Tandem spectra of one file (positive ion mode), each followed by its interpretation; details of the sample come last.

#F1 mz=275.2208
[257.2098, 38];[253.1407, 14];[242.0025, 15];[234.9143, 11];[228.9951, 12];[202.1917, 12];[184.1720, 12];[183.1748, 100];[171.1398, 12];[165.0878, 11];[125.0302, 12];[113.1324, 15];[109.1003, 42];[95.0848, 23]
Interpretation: Tentatively the lipid MG 12:0 (C15H30O4, [M+H]+). Confidence 0.56. RT 6.0 min.
Peaks:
- 95.0848 C7H11+ (C8H20O4 lost)
- 109.1003 C8H13+ (C7H18O4 lost)
- 113.1324 C8H17+ (C7H14O4 lost)
- 183.1748 C12H23O+ (C3H8O3 lost)
- 257.2098 C15H29O3+ (H2O lost)

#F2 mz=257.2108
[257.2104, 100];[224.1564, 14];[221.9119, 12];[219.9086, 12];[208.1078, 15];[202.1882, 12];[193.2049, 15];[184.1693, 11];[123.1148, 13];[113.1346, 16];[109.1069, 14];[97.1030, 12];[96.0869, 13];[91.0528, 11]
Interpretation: Best ion formula, uncertain: C15H29O3+. This scan alone may not settle the call. Much of the strong signal is not assigned to this ion. RT 6.0 min.

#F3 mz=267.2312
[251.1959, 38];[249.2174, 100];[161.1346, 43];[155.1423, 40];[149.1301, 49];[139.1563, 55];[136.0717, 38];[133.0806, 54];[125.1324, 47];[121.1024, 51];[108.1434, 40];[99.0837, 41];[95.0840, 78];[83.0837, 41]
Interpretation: By mass alone: 125.1324 C9H17+, 121.1024 C9H13+. RT 5.9 min.

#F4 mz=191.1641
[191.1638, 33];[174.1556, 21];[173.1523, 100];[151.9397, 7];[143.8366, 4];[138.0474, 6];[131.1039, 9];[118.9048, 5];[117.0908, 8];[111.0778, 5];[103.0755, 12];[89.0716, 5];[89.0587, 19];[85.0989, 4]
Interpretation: Best ion formula, uncertain: C10H23O3+. Confidence 0.57. RT 5.7 min.
Peaks:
- 89.0587 C4H9O2+ (C6H14O lost)
- 103.0755 C5H11O2+ (C5H12O lost)
- 117.0908 C6H13O2+ (C4H10O lost)
- 173.1523 C10H21O2+ (H2O lost)
- 191.1638 C10H23O3+ precursor

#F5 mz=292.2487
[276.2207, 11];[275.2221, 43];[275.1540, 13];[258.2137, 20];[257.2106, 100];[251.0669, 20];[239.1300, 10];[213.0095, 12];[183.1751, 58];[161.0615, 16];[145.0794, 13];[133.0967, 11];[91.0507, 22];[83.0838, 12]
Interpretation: Probably MG 12:0, C15H30O4, as [M+NH4]+. RT 6.0 min.

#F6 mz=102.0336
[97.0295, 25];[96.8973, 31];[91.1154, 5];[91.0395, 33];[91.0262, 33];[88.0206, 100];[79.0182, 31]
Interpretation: No confident match or formula. RT 5.8 min.

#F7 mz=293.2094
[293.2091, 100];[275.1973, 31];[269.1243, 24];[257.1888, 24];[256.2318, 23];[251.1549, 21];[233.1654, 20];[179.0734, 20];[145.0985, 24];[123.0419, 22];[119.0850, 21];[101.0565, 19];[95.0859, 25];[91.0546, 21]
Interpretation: Best ion formula, uncertain: C16H30NaO3+. Another ion of the same compound would help confirm this. RT 6.1 min.

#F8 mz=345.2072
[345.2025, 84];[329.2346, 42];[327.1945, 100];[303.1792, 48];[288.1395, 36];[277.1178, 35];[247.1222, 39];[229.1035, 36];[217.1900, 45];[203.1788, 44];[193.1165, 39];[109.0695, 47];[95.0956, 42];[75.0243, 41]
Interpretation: Best ion formula, uncertain: C21H29O4+. Much of the strong signal is not assigned to this ion. RT 5.8 min.

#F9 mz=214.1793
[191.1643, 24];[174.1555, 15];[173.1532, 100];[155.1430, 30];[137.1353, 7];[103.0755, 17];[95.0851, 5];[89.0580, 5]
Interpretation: Ranked ion formulas (unconfirmed): C12H24NO2+ (41% of fragment height). RT 5.7 min.

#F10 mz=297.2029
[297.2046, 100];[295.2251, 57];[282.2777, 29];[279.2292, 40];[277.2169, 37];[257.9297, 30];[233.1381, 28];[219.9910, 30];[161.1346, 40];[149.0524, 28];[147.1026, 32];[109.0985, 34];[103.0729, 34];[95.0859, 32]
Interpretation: Ion formula C15H30NaO4+; adduct and structure open. Another ion of the same compound would help confirm this. Much of the strong signal is not assigned to this ion. RT 5.9 min.

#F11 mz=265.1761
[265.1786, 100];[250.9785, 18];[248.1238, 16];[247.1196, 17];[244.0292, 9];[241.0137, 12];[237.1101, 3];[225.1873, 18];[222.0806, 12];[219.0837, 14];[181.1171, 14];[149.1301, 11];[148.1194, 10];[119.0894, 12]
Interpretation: Best ion formula, uncertain: C14H26NaO3+. Another ion of the same compound would help confirm this. RT 6.1 min.

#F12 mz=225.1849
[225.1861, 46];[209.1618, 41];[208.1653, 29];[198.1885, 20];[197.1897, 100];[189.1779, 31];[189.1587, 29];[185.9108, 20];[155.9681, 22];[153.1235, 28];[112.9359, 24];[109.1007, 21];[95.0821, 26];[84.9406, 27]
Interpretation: Best ion formula, uncertain: C14H25O2+. Another ion of the same compound would help confirm this. Much of the strong signal is not assigned to this ion. RT 6.0 min.

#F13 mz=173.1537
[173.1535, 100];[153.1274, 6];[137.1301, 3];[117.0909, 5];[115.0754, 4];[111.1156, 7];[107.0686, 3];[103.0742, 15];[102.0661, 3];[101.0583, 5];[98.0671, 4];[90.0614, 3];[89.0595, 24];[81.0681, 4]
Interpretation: [M+H]+ of C10H20O2; best candidate, uncertain: Capric acid, CCCCCCCCCC(=O)O. Confidence 0.58. RT 5.7 min.
Peaks:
- 101.0583 C5H9O2+ (C5H12 lost)
- 103.0742 C5H11O2+ (C5H10 lost)
- 111.1156 C8H15+ (C2H6O2 lost)
- 115.0754 C6H11O2+ (C4H10 lost)
- 117.0909 C6H13O2+ (C4H8 lost)
- 173.1535 C10H21O2+ precursor
Possible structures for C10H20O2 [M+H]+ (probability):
- Capric acid, CCCCCCCCCC(=O)O: 0.58
- not listed: 0.42

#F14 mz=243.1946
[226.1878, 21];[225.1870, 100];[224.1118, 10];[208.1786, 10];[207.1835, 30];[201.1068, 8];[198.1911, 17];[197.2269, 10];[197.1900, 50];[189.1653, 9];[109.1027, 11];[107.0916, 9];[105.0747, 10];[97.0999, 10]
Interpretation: Best ion formula, uncertain: C14H27O3+. RT 6.0 min.

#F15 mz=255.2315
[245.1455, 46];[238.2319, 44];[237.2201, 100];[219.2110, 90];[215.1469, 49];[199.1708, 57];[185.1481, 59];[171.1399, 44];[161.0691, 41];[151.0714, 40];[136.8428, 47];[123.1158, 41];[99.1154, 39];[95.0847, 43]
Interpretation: Ion formula C16H31O2+; adduct and structure open. Much of the strong signal is not assigned to this ion. RT 6.0 min.

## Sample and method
Species named by the depositors: Homo sapiens
Instrument: maXis
Study design: Personal beauty products brought in by volunteers were analysed by LC-MS/MS to catalogue ingredients that later appear on skin. The products were sampled before the study (T0) and when volunteers returned to their normal routine (weeks 7-9). Each run is one product from one volunteer.
Material: personal beauty product
Method: UPLC-Q-TOF maXis positive mode
Project: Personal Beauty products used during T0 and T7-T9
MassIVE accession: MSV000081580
